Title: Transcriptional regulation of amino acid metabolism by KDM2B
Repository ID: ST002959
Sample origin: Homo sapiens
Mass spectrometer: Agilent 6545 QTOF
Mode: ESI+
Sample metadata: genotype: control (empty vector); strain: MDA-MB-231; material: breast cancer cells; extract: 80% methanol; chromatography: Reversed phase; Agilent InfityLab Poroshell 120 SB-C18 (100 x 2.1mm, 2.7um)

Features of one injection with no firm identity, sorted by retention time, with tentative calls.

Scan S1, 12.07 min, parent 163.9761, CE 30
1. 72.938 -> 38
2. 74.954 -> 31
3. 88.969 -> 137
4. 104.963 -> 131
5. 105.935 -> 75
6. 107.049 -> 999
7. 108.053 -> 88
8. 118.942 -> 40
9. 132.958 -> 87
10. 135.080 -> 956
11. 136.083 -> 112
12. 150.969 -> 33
Likely inorganic or metal-containing ion. Confidence 0.80. The spectrum may be mixed.

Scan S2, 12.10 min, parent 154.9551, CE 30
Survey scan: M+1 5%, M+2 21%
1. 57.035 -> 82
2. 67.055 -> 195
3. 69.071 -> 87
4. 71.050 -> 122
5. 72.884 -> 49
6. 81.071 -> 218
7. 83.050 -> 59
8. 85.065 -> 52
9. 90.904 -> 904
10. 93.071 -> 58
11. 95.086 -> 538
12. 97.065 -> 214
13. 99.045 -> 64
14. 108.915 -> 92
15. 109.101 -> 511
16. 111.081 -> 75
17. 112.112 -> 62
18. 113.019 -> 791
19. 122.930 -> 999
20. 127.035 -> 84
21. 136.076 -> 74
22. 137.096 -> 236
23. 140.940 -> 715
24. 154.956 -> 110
Neutral losses: CH4O to 122.930.

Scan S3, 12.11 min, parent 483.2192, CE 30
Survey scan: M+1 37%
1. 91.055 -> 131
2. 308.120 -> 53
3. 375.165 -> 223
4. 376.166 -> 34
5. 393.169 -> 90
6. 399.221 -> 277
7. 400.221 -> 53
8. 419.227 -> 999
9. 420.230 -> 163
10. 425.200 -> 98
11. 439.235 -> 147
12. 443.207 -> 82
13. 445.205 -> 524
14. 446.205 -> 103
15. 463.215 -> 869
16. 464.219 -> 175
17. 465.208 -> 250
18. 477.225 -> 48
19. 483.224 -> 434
Best ion formula, uncertain: C26H29F2N4O3+. Confidence 0.58.
Chance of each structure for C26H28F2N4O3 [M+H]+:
- 16% CC1CN(c2c(F)c(NCc3ccccc3)c3c(=O)c(C(=O)O)cn(C4CC4)c3c2F)CC(C)N1
- 84% something else
Peak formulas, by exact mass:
- 308.120: C18H15FN3O+
- 425.200: C23H26FN4O3+
- 463.215: C26H28FN4O3+
- 483.224: precursor

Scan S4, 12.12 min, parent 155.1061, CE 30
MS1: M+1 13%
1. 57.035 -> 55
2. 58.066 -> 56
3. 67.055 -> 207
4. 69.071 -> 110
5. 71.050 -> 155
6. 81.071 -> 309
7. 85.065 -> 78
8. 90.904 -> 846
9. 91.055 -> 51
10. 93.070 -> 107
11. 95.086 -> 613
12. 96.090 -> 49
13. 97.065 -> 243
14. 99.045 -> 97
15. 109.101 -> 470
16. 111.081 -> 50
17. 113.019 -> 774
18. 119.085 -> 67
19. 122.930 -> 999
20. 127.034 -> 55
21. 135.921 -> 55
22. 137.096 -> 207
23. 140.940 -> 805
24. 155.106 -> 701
C9H15O2+; most likely C9H14O2 as [M+H]+. No structure assigned. Some main peaks are unassigned, so the spectrum may be mixed.

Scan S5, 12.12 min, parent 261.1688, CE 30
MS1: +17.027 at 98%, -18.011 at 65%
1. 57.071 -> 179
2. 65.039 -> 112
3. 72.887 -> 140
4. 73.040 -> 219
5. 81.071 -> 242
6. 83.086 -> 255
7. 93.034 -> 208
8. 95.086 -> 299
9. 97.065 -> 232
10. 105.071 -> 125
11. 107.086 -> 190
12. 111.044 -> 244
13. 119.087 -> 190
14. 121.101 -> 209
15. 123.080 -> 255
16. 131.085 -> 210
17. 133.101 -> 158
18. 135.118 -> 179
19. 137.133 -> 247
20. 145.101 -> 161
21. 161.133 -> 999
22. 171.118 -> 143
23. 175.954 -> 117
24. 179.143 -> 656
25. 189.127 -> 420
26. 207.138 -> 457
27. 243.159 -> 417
Tentatively 3-hydroxytridecanedioic acid, O=C(O)CCCCCCCCCC(O)CC(=O)O or a related isomer (C13H24O5, [M+H]+). Confidence 0.50.
Chance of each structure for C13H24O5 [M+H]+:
- 38% 3-hydroxytridecanedioic acid, O=C(O)CCCCCCCCCC(O)CC(=O)O
- 4% 2-hydroxytridecanedioic acid, O=C(O)CCCCCCCCCCC(O)C(=O)O
- 58% something else
Peak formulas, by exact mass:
- 57.071: C4H9+
- 65.039: C5H5+
- 81.071: C6H9+
- 83.086: C6H11+
- 93.034: C6H5O+
- 95.086: C7H11+
- 97.065: C6H9O+
- 105.071: C8H9+
- 107.086: C8H11+
- 111.044: C6H7O2+
- 119.087: C9H11+
- 121.101: C9H13+
- 123.080: C8H11O+
- 131.085: C10H11+
- 133.101: C10H13+
- 135.118: C10H15+
- 137.133: C10H17+
- 145.101: C11H13+
- 161.133: C12H17+
- 171.118: C13H15+
- 179.143: C12H19O+
- 207.138: C13H19O2+
- 243.159: C13H23O4+

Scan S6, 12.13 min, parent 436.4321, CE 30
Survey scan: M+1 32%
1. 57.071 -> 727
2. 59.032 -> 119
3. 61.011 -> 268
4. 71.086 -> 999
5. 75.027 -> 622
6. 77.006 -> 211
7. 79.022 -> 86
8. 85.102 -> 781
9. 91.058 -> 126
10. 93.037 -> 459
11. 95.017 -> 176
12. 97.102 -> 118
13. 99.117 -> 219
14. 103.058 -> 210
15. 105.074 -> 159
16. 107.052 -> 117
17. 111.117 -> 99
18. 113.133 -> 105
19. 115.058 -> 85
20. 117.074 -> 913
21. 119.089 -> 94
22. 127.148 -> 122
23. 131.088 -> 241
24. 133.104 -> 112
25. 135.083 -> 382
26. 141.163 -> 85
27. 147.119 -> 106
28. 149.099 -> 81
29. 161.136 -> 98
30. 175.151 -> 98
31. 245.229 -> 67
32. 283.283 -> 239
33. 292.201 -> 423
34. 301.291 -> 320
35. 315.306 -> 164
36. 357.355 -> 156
Small ions: 113.133 C8H17+, 99.117 C7H15+, 97.102 C7H13+, 85.102 C6H13+.

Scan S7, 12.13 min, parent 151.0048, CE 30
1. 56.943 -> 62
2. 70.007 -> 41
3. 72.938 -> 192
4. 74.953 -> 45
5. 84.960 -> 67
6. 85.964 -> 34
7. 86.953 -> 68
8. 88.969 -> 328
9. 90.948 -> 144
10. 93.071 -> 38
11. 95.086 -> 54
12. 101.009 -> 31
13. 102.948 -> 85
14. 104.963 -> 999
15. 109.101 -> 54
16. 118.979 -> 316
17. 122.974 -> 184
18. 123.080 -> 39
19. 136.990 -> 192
Likely inorganic or metal-containing ion. Confidence 0.80.

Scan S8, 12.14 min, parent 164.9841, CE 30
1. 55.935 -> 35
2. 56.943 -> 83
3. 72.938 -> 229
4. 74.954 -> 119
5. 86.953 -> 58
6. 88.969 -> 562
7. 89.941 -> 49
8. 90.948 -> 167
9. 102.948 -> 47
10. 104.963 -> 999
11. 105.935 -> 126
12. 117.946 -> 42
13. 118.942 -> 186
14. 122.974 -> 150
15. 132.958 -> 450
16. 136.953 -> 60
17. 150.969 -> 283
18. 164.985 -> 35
Likely inorganic or metal-containing ion. Confidence 0.80.

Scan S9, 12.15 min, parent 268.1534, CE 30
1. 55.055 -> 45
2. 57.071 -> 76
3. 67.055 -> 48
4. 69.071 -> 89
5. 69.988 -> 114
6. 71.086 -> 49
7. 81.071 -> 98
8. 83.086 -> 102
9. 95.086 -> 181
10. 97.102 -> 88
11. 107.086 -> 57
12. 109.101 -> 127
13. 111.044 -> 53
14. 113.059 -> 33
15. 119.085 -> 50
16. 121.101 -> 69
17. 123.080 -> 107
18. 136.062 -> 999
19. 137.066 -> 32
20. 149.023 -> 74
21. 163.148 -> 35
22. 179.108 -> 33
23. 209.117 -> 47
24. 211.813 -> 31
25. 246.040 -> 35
Best ion formula, uncertain: C14H22NO4+. Some main peaks are unassigned, so the spectrum may be mixed.

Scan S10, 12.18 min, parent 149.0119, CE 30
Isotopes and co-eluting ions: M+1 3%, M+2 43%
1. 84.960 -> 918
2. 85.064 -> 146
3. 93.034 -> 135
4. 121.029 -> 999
Likely inorganic or metal-containing ion. A better scan would help confirm this. Confidence 0.78.

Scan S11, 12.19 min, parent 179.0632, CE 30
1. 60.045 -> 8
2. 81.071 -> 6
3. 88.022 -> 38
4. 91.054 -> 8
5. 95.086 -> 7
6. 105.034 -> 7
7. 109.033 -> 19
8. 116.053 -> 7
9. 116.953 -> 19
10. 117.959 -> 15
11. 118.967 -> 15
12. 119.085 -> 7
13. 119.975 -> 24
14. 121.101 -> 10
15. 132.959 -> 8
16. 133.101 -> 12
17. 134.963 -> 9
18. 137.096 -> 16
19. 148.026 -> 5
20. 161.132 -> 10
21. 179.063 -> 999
Small ions: 91.054 C7H7+. Commonly read as 91.054 (benzyl or tropylium), though other structures fit.

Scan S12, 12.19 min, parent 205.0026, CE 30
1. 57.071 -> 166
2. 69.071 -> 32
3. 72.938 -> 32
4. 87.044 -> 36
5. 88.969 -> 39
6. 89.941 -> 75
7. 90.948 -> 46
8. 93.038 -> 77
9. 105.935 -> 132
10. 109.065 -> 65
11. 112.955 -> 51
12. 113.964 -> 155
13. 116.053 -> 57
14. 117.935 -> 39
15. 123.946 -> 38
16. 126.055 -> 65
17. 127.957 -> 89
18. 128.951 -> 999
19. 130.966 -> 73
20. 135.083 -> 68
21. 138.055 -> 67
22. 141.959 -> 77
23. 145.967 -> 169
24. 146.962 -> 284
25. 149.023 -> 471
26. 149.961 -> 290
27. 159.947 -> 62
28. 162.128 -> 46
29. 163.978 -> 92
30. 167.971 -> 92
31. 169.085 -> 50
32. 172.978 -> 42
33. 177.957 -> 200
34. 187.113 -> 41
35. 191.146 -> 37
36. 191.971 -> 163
Likely inorganic or metal-containing ion. Confidence 0.80.

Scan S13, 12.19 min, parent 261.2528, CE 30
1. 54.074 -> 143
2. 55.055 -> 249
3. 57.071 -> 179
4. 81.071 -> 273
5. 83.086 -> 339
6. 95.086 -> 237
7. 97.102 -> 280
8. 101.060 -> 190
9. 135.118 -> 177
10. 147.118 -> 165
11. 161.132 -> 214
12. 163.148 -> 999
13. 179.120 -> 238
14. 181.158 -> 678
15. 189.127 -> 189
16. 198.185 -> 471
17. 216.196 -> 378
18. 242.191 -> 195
Neutral losses: C2H7N to 216.196.

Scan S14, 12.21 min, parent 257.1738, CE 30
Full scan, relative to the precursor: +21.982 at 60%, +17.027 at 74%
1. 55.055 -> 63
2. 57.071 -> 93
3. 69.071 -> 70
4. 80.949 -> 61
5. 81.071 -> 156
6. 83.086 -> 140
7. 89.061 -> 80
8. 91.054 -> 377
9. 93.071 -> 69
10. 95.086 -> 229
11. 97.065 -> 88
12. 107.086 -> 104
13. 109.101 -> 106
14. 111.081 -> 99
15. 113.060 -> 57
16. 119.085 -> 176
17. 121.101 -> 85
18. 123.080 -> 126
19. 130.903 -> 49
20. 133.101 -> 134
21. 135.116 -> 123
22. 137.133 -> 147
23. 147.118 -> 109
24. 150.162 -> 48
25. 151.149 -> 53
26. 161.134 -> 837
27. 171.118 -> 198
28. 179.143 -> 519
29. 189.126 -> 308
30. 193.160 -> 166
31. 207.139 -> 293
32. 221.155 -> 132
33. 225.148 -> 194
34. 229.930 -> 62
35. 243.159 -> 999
A weak lead: FA 13:2;O2 methyl ester, C14H24O4, [M+H]+. Confidence 0.55.
Peak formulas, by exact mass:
- 55.055: C4H7+
- 57.071: C4H9+
- 69.071: C5H9+
- 81.071: C6H9+
- 83.086: C6H11+
- 91.054: C7H7+
- 93.071: C7H9+
- 95.086: C7H11+
- 97.065: C6H9O+
- 107.086: C8H11+
- 109.101: C8H13+
- 111.081: C7H11O+
- 113.060: C6H9O2+
- 119.085: C9H11+
- 121.101: C9H13+
- 123.080: C8H11O+
- 133.101: C10H13+
- 137.133: C10H17+
- 147.118: C11H15+
- 151.149: C11H19+
- 161.134: C12H17+
- 171.118: C13H15+
- 193.160: C13H21O+
- 207.139: C13H19O2+
- 221.155: C14H21O2+
- 243.159: C13H23O4+

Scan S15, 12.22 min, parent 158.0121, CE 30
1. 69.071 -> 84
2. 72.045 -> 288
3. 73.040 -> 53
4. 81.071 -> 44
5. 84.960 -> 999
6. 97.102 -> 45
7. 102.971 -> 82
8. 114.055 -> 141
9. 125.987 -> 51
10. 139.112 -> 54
Unknown.
